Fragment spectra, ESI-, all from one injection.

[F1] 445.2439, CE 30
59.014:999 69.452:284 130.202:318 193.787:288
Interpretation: Tentative composition C22H37O9-. A better scan would help confirm this. Estimated probability 0.74. The spectrum may be mixed. RT 1753 s.
Peaks:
  59.014: C2H3O2-

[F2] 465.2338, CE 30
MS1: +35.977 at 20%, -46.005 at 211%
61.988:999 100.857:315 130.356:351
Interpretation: Tentative composition C21H37O11-. Another ion of the same compound would help confirm this. Much of the strong signal is not assigned to this ion. RT 1753 s.

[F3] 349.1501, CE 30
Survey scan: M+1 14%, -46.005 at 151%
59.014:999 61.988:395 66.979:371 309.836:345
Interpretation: Tentative composition C15H25O9-. Much of the strong signal is not assigned to this ion. RT 1753 s.

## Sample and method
Organism: Caenorhabditis elegans
MS platform: Thermo Orbitrap ID-X Tribrid
Study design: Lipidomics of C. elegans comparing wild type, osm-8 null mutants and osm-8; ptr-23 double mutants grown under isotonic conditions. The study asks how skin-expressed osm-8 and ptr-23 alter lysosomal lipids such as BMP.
Time: day 1 adult
Method: negative mode lipidomics, C18
Material: whole worms (day 1 adults)
Genotype: osm-8(dr170) mutant
Medium: NGM plates with OP50, 51 mM NaCl
Dataset: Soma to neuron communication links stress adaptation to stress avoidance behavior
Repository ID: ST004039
